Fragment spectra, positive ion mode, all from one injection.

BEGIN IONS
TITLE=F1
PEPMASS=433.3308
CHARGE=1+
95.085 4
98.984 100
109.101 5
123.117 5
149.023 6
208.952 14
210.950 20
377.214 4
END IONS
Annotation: Tentative composition C27H45O4+. A better scan would help confirm this. Some main peaks are unassigned, so the spectrum may be mixed. Elutes at 2440 s.

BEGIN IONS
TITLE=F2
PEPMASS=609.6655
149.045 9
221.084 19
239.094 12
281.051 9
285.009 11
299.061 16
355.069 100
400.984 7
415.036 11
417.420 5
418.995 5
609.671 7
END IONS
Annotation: Reads as siloxane background ion. (p = 0.95). Elutes at 2444 s.

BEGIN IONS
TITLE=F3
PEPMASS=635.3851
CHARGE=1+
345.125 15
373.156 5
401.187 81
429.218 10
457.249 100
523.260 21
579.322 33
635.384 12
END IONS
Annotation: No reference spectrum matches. Candidate ion formulas, none certain: C39H56O5P+ (100% of fragment height). Neutral losses: C4H8 to 579.322. Elutes at 2449 s.

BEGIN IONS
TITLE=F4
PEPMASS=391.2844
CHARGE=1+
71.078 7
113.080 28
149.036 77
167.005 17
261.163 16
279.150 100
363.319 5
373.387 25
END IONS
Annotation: Tentative composition C24H39O4+. A better scan would help confirm this. Some main peaks are unassigned, so the spectrum may be mixed. Elutes at 2452 s.

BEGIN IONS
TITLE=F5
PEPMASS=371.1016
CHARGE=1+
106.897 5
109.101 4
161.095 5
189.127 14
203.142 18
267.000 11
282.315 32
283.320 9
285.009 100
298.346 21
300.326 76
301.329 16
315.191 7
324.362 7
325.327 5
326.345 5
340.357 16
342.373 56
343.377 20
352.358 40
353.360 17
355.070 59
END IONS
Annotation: Reads as siloxane background ion. A better scan would help confirm this. (p = 0.93). Elutes at 2453 s.

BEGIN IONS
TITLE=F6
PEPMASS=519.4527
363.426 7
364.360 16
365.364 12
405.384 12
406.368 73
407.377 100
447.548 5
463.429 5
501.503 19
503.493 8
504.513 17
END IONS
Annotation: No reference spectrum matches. Candidate ion formulas, none certain: C32H59N2O3+ (45% of fragment height). Elutes at 2455 s.

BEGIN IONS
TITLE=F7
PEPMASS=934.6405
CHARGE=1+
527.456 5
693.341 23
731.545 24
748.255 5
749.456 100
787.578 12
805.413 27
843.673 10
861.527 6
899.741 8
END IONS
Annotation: Tentative composition C56H88NO10+. A better scan would help confirm this. Elutes at 2466 s.

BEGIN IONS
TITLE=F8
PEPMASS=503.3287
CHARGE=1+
264.268 8
307.109 14 C16H20O4P+ (C14H28 lost)
335.140 12 C18H24O4P+ (C12H24 lost)
363.171 40 C20H28O4P+ (C10H20 lost)
391.203 100 C22H32O4P+ (C8H16 lost)
419.234 4 C24H36O4P+ (C6H12 lost)
447.265 41 C26H40O4P+ (C4H8 lost)
503.326 4 C30H48O4P+ (precursor)
END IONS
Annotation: Tentatively bis(2,4-ditert-butylphenyl) ethyl phosphate, CCOP(=O)(Oc1ccc(C(C)(C)C)cc1C(C)(C)C)Oc1ccc(C(C)(C)C)cc1C(C)(C)C or a related isomer (C30H47O4P, [M+H]+). Class: Organic phosphoric acids and derivatives. (p = 0.51). Elutes at 2469 s.
Structure candidates for C30H47O4P [M+H]+, most likely first: bis(2,4-ditert-butylphenyl) ethyl phosphate, CCOP(=O)(Oc1ccc(C(C)(C)C)cc1C(C)(C)C)Oc1ccc(C(C)(C)C)cc1C(C)(C)C 47% | something else 53%

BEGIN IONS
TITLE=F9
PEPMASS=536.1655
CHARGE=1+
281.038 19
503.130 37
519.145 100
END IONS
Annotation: Reads as siloxane background ion. A better scan would help confirm this. (p = 0.93). Elutes at 2472 s.

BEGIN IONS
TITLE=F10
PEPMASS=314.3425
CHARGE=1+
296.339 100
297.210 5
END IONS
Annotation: Tentative composition C20H44NO+. A better scan would help confirm this. Elutes at 2477 s.

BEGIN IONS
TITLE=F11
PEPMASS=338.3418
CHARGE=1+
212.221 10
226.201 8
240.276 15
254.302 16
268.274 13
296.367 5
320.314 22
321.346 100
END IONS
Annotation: Ion formula C22H44NO+; adduct and structure open. A better scan would help confirm this. Elutes at 2478 s.

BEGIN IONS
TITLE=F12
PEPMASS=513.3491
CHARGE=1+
401.223 21 C24H34O3P+ (C8H16 lost)
457.286 100 C28H42O3P+ (C4H8 lost)
513.348 13 C32H50O3P+ (precursor)
END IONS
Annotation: Tentative composition C32H50O3P+. (p = 0.72). Elutes at 2484 s.
Structure candidates for C32H49O3P [M+H]+, most likely first: CC(C)COp1oc2c(C(C)(C)C)cc(C(C)(C)C)cc2c2cc(C(C)(C)C)cc(C(C)(C)C)c2o1 12% | CCCCOp1oc2c(C(C)(C)C)cc(C(C)(C)C)cc2c2cc(C(C)(C)C)cc(C(C)(C)C)c2o1 (in silico) 8% | CC(C)COp1oc2c(CC(C)C)cc(CC(C)C)cc2c2cc(CC(C)C)cc(CC(C)C)c2o1 4% | something else 76%

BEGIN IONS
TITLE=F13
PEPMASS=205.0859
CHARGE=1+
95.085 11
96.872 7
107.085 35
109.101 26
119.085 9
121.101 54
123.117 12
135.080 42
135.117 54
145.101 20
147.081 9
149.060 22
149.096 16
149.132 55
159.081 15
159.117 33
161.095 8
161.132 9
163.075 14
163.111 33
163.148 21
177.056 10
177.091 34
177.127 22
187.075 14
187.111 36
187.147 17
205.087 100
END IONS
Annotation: Ion formula C12H13O3+; adduct and structure open. Elutes at 2487 s.

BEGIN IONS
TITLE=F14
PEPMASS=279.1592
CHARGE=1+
109.101 4 C8H13+ (C8H10O4 lost)
149.023 100 C8H5O3+ (C8H18O lost)
261.220 5
END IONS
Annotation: Ion C16H23O4+, likely [M+H]+ of C16H22O4; structure open. Class: Benzene and substituted derivatives. (p = 0.95). Elutes at 2492 s.
Structure candidates for C16H22O4 [M+H]+, most likely first: Dibutyl phthalate, CCCCOC(=O)c1ccccc1C(=O)OCCCC 30% | Diisobutyl phthalate, CC(C)COC(=O)c1ccccc1C(=O)OCC(C)C 7% | MEHP, CCCCC(CC)COC(=O)c1ccccc1C(=O)O 5% | something else 58%

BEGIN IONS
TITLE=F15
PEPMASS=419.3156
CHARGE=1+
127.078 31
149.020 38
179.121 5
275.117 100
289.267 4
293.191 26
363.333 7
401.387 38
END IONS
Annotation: Ion formula C26H43O4+; adduct and structure open. A better scan would help confirm this. Some main peaks are unassigned, so the spectrum may be mixed. Elutes at 2495 s.

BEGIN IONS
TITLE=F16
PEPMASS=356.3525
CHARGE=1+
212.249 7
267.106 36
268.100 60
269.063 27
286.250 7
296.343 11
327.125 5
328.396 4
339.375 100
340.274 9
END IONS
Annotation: Tentative composition C22H46NO2+. Elutes at 2502 s.

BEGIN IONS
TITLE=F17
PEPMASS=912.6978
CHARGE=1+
227.200 96 C14H27O2+
255.232 100 C16H31O2+
END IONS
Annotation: Ion C48H98NO14+, likely [M+NH4]+ of C48H94O14; structure open. Class: Glycerolipids. (p = 0.88). Elutes at 2503 s.
Structure candidates for C48H94O14 [M+NH4]+, most likely first: CCCCCCCCCCCCCC(=O)OCCOCCOCCOCCOCCOCCOCCOCCOCCOCCOCCOC(=O)CCCCCCCCCCC (in silico) 23% | something else 77%

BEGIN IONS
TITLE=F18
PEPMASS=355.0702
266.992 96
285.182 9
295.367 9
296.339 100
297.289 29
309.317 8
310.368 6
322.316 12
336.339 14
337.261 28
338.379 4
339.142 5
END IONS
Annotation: Reads as siloxane background ion. A better scan would help confirm this. (p = 0.93). Elutes at 2505 s.

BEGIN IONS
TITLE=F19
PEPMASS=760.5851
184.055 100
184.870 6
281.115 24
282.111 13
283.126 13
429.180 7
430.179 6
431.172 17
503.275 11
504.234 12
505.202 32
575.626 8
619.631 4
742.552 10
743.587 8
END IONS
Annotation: Tentative composition C42H83NO8P+. A better scan would help confirm this. Some main peaks are unassigned, so the spectrum may be mixed. Elutes at 2507 s.

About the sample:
Sample origin: Homo sapiens
MS platform: LTQ Orbitrap Velos
This injection: time: 36 h; method: lipidomics LC-MS/MS, HSST3 column, positive mode; treatment: icMERS-CoV infection; material: primary lung fibroblasts
Data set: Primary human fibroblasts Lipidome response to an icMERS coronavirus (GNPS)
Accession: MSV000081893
